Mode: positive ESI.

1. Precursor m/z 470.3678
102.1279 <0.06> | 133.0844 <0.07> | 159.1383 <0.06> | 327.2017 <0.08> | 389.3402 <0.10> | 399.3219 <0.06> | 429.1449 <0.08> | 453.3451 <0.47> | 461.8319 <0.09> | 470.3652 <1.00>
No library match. Formula: undetermined. Small ions: 159.1383 C9H19O2+, 102.1279 C6H16N+. Eluted at 0.8 min.

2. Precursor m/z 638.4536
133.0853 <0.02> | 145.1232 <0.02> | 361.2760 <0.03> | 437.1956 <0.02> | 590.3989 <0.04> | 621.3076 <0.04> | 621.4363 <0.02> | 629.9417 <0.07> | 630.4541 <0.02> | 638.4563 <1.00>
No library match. Formula: undetermined. Small ions: 145.1232 C8H17O2+. Eluted at 0.8 min.

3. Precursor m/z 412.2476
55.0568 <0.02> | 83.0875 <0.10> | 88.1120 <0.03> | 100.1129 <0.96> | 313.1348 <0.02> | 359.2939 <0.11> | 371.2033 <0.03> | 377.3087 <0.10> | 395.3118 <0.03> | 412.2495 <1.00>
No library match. Tentative formulas, best first: C25H34NO4+, score 0.32. Small ions: 100.1129 C6H14N+. Eluted at 1.1 min.

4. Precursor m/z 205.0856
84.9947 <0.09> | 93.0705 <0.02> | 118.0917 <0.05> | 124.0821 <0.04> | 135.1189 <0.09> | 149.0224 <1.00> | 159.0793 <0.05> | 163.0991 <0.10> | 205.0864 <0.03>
The ion is C12H13O3+. A better scan would help confirm this. Eluted at 1.1 min.

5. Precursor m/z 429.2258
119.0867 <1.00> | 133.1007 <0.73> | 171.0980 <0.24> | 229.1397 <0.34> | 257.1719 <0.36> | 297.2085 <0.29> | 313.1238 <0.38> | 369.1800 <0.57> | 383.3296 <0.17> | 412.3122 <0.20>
Tentative composition C25H33O6+. A better scan would help confirm this. Eluted at 0.8 min.

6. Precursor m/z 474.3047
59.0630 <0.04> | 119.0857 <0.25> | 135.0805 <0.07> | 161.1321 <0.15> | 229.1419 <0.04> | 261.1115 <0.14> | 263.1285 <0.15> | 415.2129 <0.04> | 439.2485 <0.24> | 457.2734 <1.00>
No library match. Formula: undetermined. Small ions: 161.1321 C12H17+, 119.0857 C9H11+. Eluted at 0.9 min.

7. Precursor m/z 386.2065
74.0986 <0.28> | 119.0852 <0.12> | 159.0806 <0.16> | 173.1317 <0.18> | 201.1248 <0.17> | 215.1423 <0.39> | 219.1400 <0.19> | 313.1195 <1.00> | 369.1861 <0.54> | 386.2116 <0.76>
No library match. Formula: undetermined. Small ions: 119.0852 C9H11+. Eluted at 1.1 min.

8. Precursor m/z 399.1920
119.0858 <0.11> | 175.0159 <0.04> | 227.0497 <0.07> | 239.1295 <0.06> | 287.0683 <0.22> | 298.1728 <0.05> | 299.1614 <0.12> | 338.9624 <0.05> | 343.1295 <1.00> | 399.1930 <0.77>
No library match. Formula: undetermined. Mass differences fit C4H8 to 343.1295. Small ions: 119.0858 C9H11+. Eluted at 0.9 min.

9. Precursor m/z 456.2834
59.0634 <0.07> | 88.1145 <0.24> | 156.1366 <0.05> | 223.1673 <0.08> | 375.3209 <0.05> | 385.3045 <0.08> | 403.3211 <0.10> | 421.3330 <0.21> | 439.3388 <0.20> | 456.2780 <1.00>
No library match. Formula: undetermined. Eluted at 0.8 min.

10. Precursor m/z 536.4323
223.1688 <0.13> C14H23O2+ | 251.2011 <0.11> C16H27O2+ | 277.2175 <0.11> C18H29O2+ | 399.1764 <0.13> | 465.3663 <0.12> | 483.3839 <0.20> C32H51O3+ | 501.3925 <1.00> C32H53O4+ | 519.2271 <0.19> | 519.4037 <0.19> C32H55O5+ | 527.8850 <0.09>
Tentative composition C32H58NO5+. Eluted at 0.9 min.

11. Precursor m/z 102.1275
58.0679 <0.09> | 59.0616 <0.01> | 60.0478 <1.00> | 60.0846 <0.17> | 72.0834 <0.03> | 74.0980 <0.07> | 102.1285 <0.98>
Tentative composition C6H16N+. Eluted at 1.1 min.

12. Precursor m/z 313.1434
65.0408 <0.02> | 91.0553 <0.75> | 121.0279 <0.02> | 149.0233 <1.00> C8H5O3+ | 205.0860 <0.29> C12H13O3+ | 239.0710 <0.05> C15H11O3+ | 253.1484 <0.01> | 296.2097 <0.02> | 313.1438 <0.39> C19H21O4+ (precursor)
[M+H]+ of C19H20O4; probably Benzyl butyl phthalate, CCCCOC(=O)c1ccccc1C(=O)OCc1ccccc1 or a near isomer. Eluted at 1.1 min.
Ranked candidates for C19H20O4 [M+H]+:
Benzyl butyl phthalate, CCCCOC(=O)c1ccccc1C(=O)OCc1ccccc1: 0.45
something else: 0.55

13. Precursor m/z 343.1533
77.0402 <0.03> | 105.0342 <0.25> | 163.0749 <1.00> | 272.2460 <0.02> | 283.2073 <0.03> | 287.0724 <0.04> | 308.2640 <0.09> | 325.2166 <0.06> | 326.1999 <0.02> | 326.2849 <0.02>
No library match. Tentative formulas, best first: C20H23O5+, score 0.63. Assuming C20H23O5+: assigned ions: 163.0749 C10H11O2+, 105.0342 C7H5O+. Eluted at 1.0 min.

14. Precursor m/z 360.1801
77.0410 <0.01> | 105.0344 <0.20> C7H5O+ | 163.0754 <1.00> C10H11O2+ | 343.1553 <0.20> C20H23O5+ | 360.1818 <0.06> C20H26NO5+ (precursor)
[M+NH4]+ of C20H22O5; a weak lead is Di(propylene glycol) dibenzoate, CC(COCC(C)OC(=O)c1ccccc1)OC(=O)c1ccccc1 or something close to it. Eluted at 0.9 min.
Ranked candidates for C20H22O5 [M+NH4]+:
Di(propylene glycol) dibenzoate, CC(COCC(C)OC(=O)c1ccccc1)OC(=O)c1ccccc1: 0.40
3-(3-benzoyloxypropoxy)propyl benzoate, O=C(OCCCOCCCOC(=O)c1ccccc1)c1ccccc1: 0.08
2-(2-benzoyloxypropoxy)propyl benzoate, CC(COC(=O)c1ccccc1)OCC(C)OC(=O)c1ccccc1: 0.04
2-(1-benzoyloxypropan-2-yloxy)propyl benzoate, CC(COC(=O)c1ccccc1)OC(C)COC(=O)c1ccccc1: 0.03
something else: 0.45

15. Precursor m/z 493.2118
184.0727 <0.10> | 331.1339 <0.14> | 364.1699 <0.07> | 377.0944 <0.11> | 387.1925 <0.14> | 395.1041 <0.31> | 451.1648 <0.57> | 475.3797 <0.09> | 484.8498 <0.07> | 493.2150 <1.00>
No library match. Formula: undetermined. Mass differences fit C3H6 to 451.1648, C5H7NO3 to 364.1699. Eluted at 0.9 min.

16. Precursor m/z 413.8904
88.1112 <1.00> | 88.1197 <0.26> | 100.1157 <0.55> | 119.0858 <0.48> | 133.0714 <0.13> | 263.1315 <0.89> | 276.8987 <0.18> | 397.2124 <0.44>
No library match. Formula: undetermined. Small ions: 119.0858 C9H11+, 88.1112 C5H14N+. Eluted at 0.6 min.

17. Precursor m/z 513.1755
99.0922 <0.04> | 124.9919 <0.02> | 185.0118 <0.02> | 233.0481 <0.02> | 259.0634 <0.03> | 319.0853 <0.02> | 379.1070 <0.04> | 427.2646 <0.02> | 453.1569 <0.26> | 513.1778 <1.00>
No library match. Formula: undetermined. Mass differences fit C2H4O2 to 453.1569. Small ions: 99.0922 C5H11N2+. Eluted at 0.6 min.

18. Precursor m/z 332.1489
77.0410 <0.02> | 105.0350 <0.10> | 149.0605 <1.00> C9H9O2+ (*CCOC(=O)c1ccccc1) | 315.1251 <0.13> | 332.1523 <0.05> C18H22NO5+ (precursor)
[M+NH4]+ of C18H18O5, probably Diethylene glycol dibenzoate, O=C(OCCOCCOC(=O)c1ccccc1)c1ccccc1. Eluted at 0.6 min.
Ranked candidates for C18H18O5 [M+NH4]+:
Diethylene glycol dibenzoate, O=C(OCCOCCOC(=O)c1ccccc1)c1ccccc1: 0.87
something else: 0.13

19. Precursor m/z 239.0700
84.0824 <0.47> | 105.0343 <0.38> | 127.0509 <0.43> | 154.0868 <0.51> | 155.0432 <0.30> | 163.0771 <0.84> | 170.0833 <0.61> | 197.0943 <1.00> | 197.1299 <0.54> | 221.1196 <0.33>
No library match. Formula: undetermined. Eluted at 1.1 min.

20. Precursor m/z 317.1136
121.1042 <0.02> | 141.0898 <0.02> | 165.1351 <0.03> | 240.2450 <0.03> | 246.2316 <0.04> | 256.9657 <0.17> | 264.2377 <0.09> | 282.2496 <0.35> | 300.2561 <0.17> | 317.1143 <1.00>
Tentative composition C16H22KO4+. This ion alone may not settle the call. Eluted at 1.1 min.

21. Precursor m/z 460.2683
74.0973 <0.01> | 107.0860 <0.02> | 119.0861 <0.38> C9H11+ | 129.0547 <0.01> | 135.0809 <0.10> C9H11O+ | 147.0647 <0.01> | 281.1395 <0.07> C15H21O5+ | 415.2124 <0.51> C24H31O6+ | 443.2059 <0.06> | 460.2705 <1.00> C26H38NO6+ (precursor)
Tentative composition C26H38NO6+. Eluted at 0.6 min.

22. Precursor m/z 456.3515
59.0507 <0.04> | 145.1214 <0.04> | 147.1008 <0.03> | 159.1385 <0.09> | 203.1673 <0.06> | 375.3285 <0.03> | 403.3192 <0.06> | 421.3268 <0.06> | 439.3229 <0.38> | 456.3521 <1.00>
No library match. Tentative formulas, best first: C26H50NO3S+, score 0.31. Small ions: 159.1385 C9H19O2+. Eluted at 0.6 min.

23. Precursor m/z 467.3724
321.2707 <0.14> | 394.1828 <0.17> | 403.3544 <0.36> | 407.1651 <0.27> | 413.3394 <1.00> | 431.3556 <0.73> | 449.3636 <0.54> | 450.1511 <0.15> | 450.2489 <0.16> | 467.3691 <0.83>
The ion is C28H51O5+. Eluted at 1.0 min.

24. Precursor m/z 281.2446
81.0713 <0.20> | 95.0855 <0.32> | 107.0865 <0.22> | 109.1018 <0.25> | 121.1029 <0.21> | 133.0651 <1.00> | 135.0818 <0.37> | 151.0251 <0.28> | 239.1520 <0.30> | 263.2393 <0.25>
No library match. Formula: undetermined. Eluted at 1.0 min.

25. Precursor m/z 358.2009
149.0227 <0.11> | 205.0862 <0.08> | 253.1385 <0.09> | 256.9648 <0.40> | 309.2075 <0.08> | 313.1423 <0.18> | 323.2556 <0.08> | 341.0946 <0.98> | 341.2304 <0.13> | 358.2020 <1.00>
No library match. Formula: undetermined. Mass differences fit C2H7N to 313.1423. Eluted at 1.0 min.

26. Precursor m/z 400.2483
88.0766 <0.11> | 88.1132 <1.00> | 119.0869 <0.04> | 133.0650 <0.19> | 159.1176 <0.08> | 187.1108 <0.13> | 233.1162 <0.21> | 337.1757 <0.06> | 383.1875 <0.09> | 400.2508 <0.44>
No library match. Formula: undetermined. Small ions: 159.1176 C12H15+, 88.0766 C4H10NO+. Eluted at 1.1 min.

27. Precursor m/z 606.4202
171.1012 <0.03> | 257.1739 <0.05> C14H25O4+ | 315.2157 <0.13> C17H31O5+ | 343.2459 <0.05> | 427.2678 <0.05> | 485.3090 <0.13> | 513.3392 <0.20> | 571.3828 <1.00> C31H55O9+ | 589.3904 <0.04> | 606.4203 <0.42> C31H60NO10+ (precursor)
C31H60NO10+; most likely C31H56O10 as [M+NH4]+. No structure assigned. Eluted at 0.9 min.

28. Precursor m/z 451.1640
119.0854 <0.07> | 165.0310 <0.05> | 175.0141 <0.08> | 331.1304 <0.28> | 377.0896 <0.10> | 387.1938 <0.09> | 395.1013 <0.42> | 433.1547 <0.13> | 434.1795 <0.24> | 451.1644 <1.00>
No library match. Formula: undetermined. Mass differences fit H2O to 433.1547, C4H8 to 395.1013. Small ions: 119.0854 C9H11+. Eluted at 0.9 min.

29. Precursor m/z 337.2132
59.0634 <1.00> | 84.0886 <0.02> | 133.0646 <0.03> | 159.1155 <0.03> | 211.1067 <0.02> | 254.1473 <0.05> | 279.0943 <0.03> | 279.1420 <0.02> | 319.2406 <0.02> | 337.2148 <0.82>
Tentative composition C18H34KO3+. This ion alone may not settle the call. Eluted at 1.2 min.

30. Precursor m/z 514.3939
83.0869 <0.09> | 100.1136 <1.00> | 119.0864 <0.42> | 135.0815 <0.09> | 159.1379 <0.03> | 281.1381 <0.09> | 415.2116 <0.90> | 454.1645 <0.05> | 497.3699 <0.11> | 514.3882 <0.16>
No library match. Formula: undetermined. Mass differences fit NH3 to 497.3699. Small ions: 119.0864 C9H11+. Eluted at 0.7 min.

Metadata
Species: Homo sapiens
This injection: material: postmortem serum; clinical group: Sudden Infant Death Syndrome; method: positive mode
Dataset: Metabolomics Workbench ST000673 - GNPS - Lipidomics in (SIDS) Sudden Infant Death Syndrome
